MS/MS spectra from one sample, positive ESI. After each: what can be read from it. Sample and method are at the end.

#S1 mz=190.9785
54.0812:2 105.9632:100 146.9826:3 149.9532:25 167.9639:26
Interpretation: Likely inorganic or metal-containing ion. Estimated probability 0.80.

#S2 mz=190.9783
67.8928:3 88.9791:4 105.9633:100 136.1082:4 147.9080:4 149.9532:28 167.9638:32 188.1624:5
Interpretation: Likely inorganic or metal-containing ion. Estimated probability 0.80.

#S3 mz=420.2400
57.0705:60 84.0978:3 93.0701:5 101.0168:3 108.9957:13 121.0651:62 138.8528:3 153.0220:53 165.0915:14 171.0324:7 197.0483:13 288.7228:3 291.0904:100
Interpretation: Likely entsufon, CC(C)(C)CC(C)(C)c1ccc(OCCOCCOCCS(=O)(=O)O)cc1 (C20H34O6S, [M+NH4]+). Likely class: Benzene and substituted derivatives. Estimated probability 0.80.
Peaks: 57.0705 C4H9+ (*C(C)(C)C); 93.0701 C7H9+; 108.9957 C2H5O3S+; 121.0651 C8H9O+; 153.0220 C4H9O4S+ (*CCOCCS(=O)(=O)O); 165.0915 C10H13O2+; 171.0324 C4H11O5S+ (*OCCOCCS(=O)(=O)O); 197.0483 C6H13O5S+ (*CCOCCOCCS(=O)(=O)O); 291.0904 C12H19O6S+ (*c1ccc(OCCOCCOCCS(=O)(=O)O)cc1)
Structure candidates for C20H34O6S [M+NH4]+, most likely first: 80% entsufon, CC(C)(C)CC(C)(C)c1ccc(OCCOCCOCCS(=O)(=O)O)cc1; 20% none of these

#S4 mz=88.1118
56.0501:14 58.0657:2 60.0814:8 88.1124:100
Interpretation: Likely formula C5H13N ([M+H]+, ion C5H14N+).

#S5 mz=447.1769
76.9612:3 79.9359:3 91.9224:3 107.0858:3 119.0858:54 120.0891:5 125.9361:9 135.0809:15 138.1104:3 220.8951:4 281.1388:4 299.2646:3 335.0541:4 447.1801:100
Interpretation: Low-mass fragments fit 135.0809 C9H11O+, 119.0858 C9H11+, 107.0858 C8H11+. Tentative formulas, best first: C23H31N2O3S2+ (score 0.20, explains 59%).

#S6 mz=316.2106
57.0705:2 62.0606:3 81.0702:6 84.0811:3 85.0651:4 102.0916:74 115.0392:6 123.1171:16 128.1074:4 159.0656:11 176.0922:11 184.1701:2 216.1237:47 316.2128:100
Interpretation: Tentatively COC(=O)CCC(=O)OCCN1C(C)(C)CC(O)CC1(C)C (C16H29NO5, [M+H]+). Likely class: Fatty Acyls. Estimated probability 0.62.
Peaks: 62.0606 C2H8NO+; 81.0702 C6H9+; 84.0811 C5H10N+; 85.0651 C5H9O+; 102.0916 C5H12NO+; 115.0392 C5H7O3+; 123.1171 C9H15+; 128.1074 C7H14NO+; 159.0656 C7H11O4+; 176.0922 C7H14NO4+; 216.1237 C10H18NO4+; 316.2128 C16H30NO5+ precursor
Structure candidates for C16H29NO5 [M+H]+, most likely first: 62% COC(=O)CCC(=O)OCCN1C(C)(C)CC(O)CC1(C)C; 7% C=C(CC(=O)OC)OOCCN1C(C)(C)CC(O)CC1(C)C; 5% COC(=O)CCC(=O)OCCN1C(C)(C)CCC(O)C1(C)C; 26% none of these

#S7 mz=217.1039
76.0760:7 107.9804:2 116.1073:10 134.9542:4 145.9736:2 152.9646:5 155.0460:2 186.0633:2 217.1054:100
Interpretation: Mass differences fit CH5N to 186.0633.

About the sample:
Acquired on: Q Exactive
Method: Q Exactive, positive mode
Run type: standard
Material: chemical standard
Data set: MSMS-Chooser Methods - Q Exactive
